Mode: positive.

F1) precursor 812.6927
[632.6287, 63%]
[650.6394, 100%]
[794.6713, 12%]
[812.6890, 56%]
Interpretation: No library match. No formula scored well. Retention 8.2 min.

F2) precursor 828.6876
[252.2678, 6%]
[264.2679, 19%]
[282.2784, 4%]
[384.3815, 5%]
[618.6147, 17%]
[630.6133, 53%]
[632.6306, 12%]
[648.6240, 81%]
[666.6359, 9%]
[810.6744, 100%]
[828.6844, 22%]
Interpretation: Fragments: 666.6359 C42H84NO4+, 632.6306 C42H82NO2+, 618.6147 C41H80NO2+, 384.3815 C24H50NO2+, 264.2679 C18H34N+, 252.2678 C17H34N+. Composition C48H94NO9+; not identified further. Retention 8.3 min.

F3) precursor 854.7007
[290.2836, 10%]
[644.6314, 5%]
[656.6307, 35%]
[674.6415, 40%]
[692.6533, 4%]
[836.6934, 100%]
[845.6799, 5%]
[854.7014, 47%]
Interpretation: Fragment formulas: 836.6934 C50H94NO8+, 674.6415 C44H84NO3+, 644.6314 C43H82NO2+, 290.2836 C20H36N+. A weak lead: HexCer 44:2;O3, C50H95NO9, [M+H]+. Retention 8.3 min.

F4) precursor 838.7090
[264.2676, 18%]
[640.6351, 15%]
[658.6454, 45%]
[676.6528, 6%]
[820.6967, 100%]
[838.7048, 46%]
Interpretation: Assigned ions: 658.6454 C44H84NO2+, 264.2676 C18H34N+. Composition C50H96NO8+; not identified further. Retention 8.4 min.

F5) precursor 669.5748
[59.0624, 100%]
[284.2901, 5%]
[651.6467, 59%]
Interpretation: Composition C39H77N2O6+; not identified further. Another ion of the same compound would help confirm this. Retention 8.4 min.

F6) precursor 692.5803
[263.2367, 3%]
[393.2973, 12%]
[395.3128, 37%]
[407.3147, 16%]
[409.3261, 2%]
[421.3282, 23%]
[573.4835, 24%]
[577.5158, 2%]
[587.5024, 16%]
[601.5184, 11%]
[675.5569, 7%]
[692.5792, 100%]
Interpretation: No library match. No formula scored well. Neutral losses: NH3 to 675.5569, C3H9NO2 to 601.5184. Retention 8.4 min.

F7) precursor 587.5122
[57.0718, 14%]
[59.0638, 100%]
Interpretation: Best ion formula, uncertain: C37H67N2O3+. Another ion of the same compound would help confirm this. Retention 8.5 min.

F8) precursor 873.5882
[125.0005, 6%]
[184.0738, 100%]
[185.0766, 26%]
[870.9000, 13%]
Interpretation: Main product ions: 184.0738 C5H15NO4P+, 125.0005 C2H6O4P+. Ion C46H86N2O11P+, likely [M+NH4]+ of C46H82NO11P; structure open. Retention 8.7 min.
Chance of each structure for C46H82NO11P [M+NH4]+: CCCCCCCCC=CCCCCCCCC(=O)OCC(COP(=O)([O-])OCC[N+](C)(C)C)OC(=O)CCCC=CCC1C2CC(OO2)C1C=CC(O)CCCCC: 0.11; CCC=CCC(O)C=CC1C2CC(OO2)C1CC=CCCCC(=O)OC(COC(=O)CCCCCCCCCCCCCCCCC)COP(=O)([O-])OCC[N+](C)(C)C: 0.05; other: 0.84

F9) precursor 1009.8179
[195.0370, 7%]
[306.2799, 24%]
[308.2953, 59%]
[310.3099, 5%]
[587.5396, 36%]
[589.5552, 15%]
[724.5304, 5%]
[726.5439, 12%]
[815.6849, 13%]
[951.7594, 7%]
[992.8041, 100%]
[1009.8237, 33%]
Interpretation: Fragments: 992.8041 C59H111NO8P+, 308.2953 C20H38NO+. Best ion formula, uncertain: C59H114N2O8P+. Retention 8.8 min.
Chance of each structure for C59H110NO8P [M+NH4]+: CCCCCC=CCC=CCCCCCCCC(=O)OC(COCCCCCCCCC=CCCCCCCCC)COP(=O)(O)OCCNC(=O)CCCCCCCC=CCCCCCCCC: 0.26; other: 0.74

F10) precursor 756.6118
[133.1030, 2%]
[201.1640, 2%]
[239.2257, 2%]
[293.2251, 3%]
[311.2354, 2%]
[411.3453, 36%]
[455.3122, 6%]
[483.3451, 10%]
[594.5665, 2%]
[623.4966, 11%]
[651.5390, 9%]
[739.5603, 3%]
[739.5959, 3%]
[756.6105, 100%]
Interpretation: Best ion formula, uncertain: C47H82NO6+. Retention 8.9 min.

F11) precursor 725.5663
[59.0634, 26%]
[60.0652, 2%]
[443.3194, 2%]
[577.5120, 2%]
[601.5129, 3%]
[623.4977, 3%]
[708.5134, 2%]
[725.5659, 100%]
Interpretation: Composition C44H78NaO6+; not identified further. Another ion of the same compound would help confirm this. Retention 8.9 min.

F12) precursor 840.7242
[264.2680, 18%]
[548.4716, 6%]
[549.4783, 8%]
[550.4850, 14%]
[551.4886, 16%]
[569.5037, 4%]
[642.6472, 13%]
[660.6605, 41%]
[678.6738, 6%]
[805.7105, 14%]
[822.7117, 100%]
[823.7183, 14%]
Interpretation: Peaks explained: 678.6738 C44H88NO3+, 550.4850 C34H64NO4+, 264.2680 C18H34N+. Composition C50H98NO8+; not identified further. Retention 8.9 min.

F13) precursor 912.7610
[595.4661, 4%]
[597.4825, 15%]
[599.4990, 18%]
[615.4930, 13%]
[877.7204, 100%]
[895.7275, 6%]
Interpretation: Composition C57H102NO7+; not identified further. Retention 8.9 min.

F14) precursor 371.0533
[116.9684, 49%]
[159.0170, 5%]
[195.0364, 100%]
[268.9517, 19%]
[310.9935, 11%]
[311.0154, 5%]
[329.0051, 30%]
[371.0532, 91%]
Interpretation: Likely metal adduct ion. Retention 8.9 min.

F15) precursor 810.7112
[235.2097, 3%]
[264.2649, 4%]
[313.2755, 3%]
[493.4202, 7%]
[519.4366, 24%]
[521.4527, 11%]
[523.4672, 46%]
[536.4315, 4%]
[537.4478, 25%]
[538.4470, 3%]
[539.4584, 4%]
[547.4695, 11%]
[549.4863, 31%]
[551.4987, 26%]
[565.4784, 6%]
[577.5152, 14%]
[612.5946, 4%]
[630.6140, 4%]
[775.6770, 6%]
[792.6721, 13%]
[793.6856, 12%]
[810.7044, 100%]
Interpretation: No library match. No formula scored well. Neutral losses: NH3 to 793.6856, H2O + NH3 to 775.6770. Retention 9.0 min.

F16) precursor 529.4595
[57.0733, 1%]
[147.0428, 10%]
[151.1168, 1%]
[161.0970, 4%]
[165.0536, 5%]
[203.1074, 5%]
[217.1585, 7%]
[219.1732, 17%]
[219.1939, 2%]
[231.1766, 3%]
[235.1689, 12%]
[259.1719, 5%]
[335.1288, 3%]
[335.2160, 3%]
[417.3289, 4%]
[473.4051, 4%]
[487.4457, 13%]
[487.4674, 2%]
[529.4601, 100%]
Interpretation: Best ion formula, uncertain: C35H61O3+. This scan alone may not settle the call. Retention 9.0 min.
Chance of each structure for C35H60O3 [M+H]+: CCCCCCCCCCCCCCCCCCOC(=O)C=Cc1cc(C(C)(C)C)c(O)c(C(C)(C)C)c1: 0.29; other: 0.71

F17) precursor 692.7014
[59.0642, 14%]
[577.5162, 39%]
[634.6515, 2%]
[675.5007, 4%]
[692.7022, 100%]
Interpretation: Likely inorganic or metal-containing ion. This scan alone may not settle the call. Retention 9.1 min.

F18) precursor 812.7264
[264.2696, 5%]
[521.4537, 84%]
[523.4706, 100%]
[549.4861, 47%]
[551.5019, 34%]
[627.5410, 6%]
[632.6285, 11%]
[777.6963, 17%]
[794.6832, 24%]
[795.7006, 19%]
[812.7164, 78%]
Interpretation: Best ion formula, uncertain: C49H98NO7+. Retention 9.1 min.

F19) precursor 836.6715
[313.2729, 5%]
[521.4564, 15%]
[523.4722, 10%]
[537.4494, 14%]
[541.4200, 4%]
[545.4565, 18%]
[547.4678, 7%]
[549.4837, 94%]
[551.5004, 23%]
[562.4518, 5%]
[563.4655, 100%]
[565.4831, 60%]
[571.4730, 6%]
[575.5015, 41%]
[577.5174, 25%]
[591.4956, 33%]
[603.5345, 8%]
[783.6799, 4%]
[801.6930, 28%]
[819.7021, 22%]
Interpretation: Assigned ions: 591.4956 C37H67O5+, 575.5015 C37H67O4+, 565.4831 C35H65O5+, 563.4655 C35H63O5+. Best ion formula, uncertain: C53H90NO6+. Retention 9.2 min.

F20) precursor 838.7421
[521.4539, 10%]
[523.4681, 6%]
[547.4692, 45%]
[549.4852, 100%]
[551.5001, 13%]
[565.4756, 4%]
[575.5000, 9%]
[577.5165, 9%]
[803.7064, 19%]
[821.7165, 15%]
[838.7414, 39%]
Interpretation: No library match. No formula scored well. Neutral losses: NH3 to 821.7165, H2O + NH3 to 803.7064. Retention 9.2 min.

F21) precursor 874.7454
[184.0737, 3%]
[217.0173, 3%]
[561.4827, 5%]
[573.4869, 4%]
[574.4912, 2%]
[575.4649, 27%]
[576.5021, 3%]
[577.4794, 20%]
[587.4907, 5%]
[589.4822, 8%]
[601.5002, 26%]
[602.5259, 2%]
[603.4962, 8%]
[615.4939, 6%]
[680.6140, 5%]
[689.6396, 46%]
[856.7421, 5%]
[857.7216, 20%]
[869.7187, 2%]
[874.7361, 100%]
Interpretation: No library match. No formula scored well. Neutral losses: NH3 to 857.7216, H2O to 856.7421. Retention 9.3 min.

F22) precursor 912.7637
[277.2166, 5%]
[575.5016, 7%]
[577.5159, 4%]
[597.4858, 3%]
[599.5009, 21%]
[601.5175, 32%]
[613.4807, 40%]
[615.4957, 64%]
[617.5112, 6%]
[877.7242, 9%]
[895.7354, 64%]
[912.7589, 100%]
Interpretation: Assigned ions: 895.7354 C57H99O7+, 615.4957 C39H67O5+. Best ion formula, uncertain: C57H102NO7+. Retention 9.3 min.

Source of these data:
Organism or sample type: Mus musculus
Genotype: db/m control
Health: control
Method: positive ion mode
Material: Sciatic Nerve
Title: Metabolomics Workbench ST000667 - GNPS - Diabetic Microvascular Plasma/Tissue Comparison
Accession: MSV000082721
